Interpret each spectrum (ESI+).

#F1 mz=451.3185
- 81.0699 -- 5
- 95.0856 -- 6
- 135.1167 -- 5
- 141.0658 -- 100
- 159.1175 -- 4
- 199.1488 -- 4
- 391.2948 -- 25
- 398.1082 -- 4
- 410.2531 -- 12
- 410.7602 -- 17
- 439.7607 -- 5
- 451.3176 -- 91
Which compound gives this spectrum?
Fragments with one fitting formula: 141.0658 C6H9N2O2+, 95.0856 C7H11+, 81.0699 C6H9+. Formula: undetermined. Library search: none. tR 4.4 min.

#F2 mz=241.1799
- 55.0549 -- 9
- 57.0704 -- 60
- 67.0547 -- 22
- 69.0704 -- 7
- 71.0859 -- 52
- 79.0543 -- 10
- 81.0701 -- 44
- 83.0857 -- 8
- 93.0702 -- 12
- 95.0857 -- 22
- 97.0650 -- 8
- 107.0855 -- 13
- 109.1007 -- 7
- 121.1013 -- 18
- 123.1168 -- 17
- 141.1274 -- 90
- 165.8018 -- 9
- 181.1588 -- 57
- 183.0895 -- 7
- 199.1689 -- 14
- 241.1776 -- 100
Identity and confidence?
Mass differences fit C2H2O to 199.1689, C2H4O2 to 181.1588. Candidate ion formulas, none certain: C14H25O3+ (91% of fragment height). Under C14H25O3+: fragment formulas: 199.1689 C12H23O2+, 181.1588 C12H21O+, 141.1274 C9H17O+, 123.1168 C9H15+, 121.1013 C9H13+, 109.1007 C8H13+, 107.0855 C8H11+, 97.0650 C6H9O+, 95.0857 C7H11+, 93.0702 C7H9+, 83.0857 C6H11+, 81.0701 C6H9+, 79.0543 C6H7+, 71.0859 C5H11+, 69.0704 C5H9+, 67.0547 C5H7+, 57.0704 C4H9+, 55.0549 C4H7+. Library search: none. tR 4.5 min.

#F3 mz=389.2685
- 81.0700 -- 8 = C6H9+
- 83.0493 -- 9 = C5H7O+
- 93.0699 -- 6 = C7H9+
- 95.0855 -- 8 = C7H11+
- 97.0648 -- 86 = C6H9O+
- 107.0855 -- 7 = C8H11+
- 109.0648 -- 94 = C7H9O+
- 119.0855 -- 6 = C9H11+
- 121.0649 -- 8 = C8H9O+
- 121.1012 -- 6 = C9H13+
- 123.0804 -- 20 = C8H11O+
- 133.1010 -- 7 = C10H13+
- 145.1012 -- 6 = C11H13+
- 147.1169 -- 8 = C11H15+
- 157.1014 -- 7 = C12H13+
- 159.1169 -- 9 = C12H15+
- 177.1274 -- 10 = C12H17O+
- 185.1327 -- 6 = C14H17+
- 211.1484 -- 7 = C16H19+
- 225.1636 -- 6 = C17H21+
- 229.1588 -- 9 = C16H21O+
- 239.1797 -- 6 = C18H23+
- 317.2267 -- 7 = C24H29+
- 325.2522 -- 9 = C23H33O+
- 335.2370 -- 37 = C24H31O+
- 353.2477 -- 51 = C24H33O2+
- 371.2582 -- 64 = C24H35O3+
- 389.2694 -- 100 = C24H37O4+ precursor
What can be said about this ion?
[M+H]+ of C24H36O4; a weak lead is 12beta-Hydroxy-3-oxochol-4-en-24-oic Acid, CC(CCC(=O)O)C1CCC2C3CCC4=CC(=O)CCC4(C)C3CC(O)C12C or something close to it. tR 4.5 min.
Chance of each structure for C24H36O4 [M+H]+: 12beta-Hydroxy-3-oxochol-4-en-24-oic Acid, CC(CCC(=O)O)C1CCC2C3CCC4=CC(=O)CCC4(C)C3CC(O)C12C, p=0.34 | 6beta-Hydroxy-3-oxochol-4-en-24-oic Acid, CC(CCC(=O)O)C1CCC2C3CC(O)C4=CC(=O)CCC4(C)C3CCC12C, p=0.05 | other, p=0.61

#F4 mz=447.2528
- 57.0703 -- 7 = C4H9+
- 69.0703 -- 8 = C5H9+
- 71.9056 -- 5
- 74.0065 -- 7 = C2H4NS+
- 95.0857 -- 15 = C7H11+
- 100.0216 -- 44 = C4H6NS+
- 109.1018 -- 7 = C8H13+
- 112.0393 -- 6 = C5H6NO2+
- 114.0543 -- 8 = C5H8NO2+
- 130.0498 -- 8 = C5H8NO3+
- 152.9167 -- 6
- 158.0270 -- 11 = C6H8NO2S+
- 162.0210 -- 10
- 203.0484 -- 52
- 266.1939 -- 11 = C16H28NS+
- 304.9417 -- 6
- 308.2036 -- 10 = C18H30NOS+
- 308.9494 -- 8
- 326.2164 -- 41
- 342.2094 -- 9 = C18H32NO3S+
- 344.2261 -- 16 = C18H34NO3S+
- 369.2216 -- 18 = C19H33N2O3S+
- 385.2516 -- 10 = C20H37N2O3S+
- 429.2448 -- 9
- 447.2523 -- 100 = C21H39N2O6S+ precursor
What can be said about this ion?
Best ion formula, uncertain: C21H39N2O6S+. tR 4.5 min.

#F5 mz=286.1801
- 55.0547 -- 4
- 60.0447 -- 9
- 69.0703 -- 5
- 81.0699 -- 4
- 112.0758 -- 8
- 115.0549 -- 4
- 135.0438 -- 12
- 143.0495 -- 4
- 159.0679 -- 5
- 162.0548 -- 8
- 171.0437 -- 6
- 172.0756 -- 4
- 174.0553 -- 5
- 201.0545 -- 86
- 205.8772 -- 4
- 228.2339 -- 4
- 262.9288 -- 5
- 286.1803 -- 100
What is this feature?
Best ion formula, uncertain: C18H24NO2+. tR 4.6 min.

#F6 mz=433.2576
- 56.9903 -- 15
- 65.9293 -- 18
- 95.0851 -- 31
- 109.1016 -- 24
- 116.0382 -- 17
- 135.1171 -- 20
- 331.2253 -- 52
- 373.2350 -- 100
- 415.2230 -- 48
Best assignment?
Best ion formula, uncertain: C25H37O6+. tR 4.7 min.

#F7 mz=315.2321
- 55.0547 -- 8 = C4H7+
- 57.0706 -- 7 = C4H9+
- 67.0545 -- 8 = C5H7+
- 69.0702 -- 8 = C5H9+
- 81.0337 -- 14 = C5H5O+
- 81.0700 -- 15 = C6H9+
- 83.0853 -- 7 = C6H11+
- 91.8643 -- 7
- 93.0700 -- 16 = C7H9+
- 95.0491 -- 12 = C6H7O+
- 95.0856 -- 17 = C7H11+
- 97.0649 -- 6 = C6H9O+
- 105.0698 -- 7 = C8H9+
- 107.0492 -- 8 = C7H7O+
- 107.0855 -- 10 = C8H11+
- 109.1014 -- 6 = C8H13+
- 117.0702 -- 7 = C9H9+
- 119.0854 -- 11 = C9H11+
- 121.0646 -- 8 = C8H9O+
- 121.1008 -- 8 = C9H13+
- 131.0856 -- 7 = C10H11+
- 173.1314 -- 6
- 193.0516 -- 6
- 233.1551 -- 17
- 242.1607 -- 29
- 251.1666 -- 29
- 297.2228 -- 10
- 315.2318 -- 100 = C21H31O2+ precursor
What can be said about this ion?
Best ion formula, uncertain: C21H31O2+. tR 4.8 min.

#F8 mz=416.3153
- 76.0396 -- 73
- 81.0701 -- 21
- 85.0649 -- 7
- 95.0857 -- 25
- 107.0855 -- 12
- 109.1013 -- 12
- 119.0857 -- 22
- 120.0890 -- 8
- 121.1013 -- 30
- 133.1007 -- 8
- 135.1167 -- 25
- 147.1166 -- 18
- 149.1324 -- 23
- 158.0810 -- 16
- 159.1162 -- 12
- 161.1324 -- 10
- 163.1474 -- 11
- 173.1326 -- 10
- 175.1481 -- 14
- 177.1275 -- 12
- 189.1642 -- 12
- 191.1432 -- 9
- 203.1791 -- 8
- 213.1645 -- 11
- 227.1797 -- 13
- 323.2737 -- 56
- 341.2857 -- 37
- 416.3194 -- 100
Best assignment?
Fragments with one fitting formula: 173.1326 C13H17+, 161.1324 C12H17+, 158.0810 C7H12NO3+, 149.1324 C11H17+, 147.1166 C11H15+, 135.1167 C10H15+, 133.1007 C10H13+, 121.1013 C9H13+, 119.0857 C9H11+, 109.1013 C8H13+, 107.0855 C8H11+, 95.0857 C7H11+, 85.0649 C5H9O+, 81.0701 C6H9+, 76.0396 C2H6NO2+. Formula: undetermined. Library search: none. tR 4.8 min.

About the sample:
Source: Homo sapiens
Mass spectrometer: Q Exactive
Clinical group: rheumatoid arthritis
Time: day 0 of diet
Material: feces
Treatment: Rox diet
Title: Pilot Data - Human Rheumatoid arthritis
MassIVE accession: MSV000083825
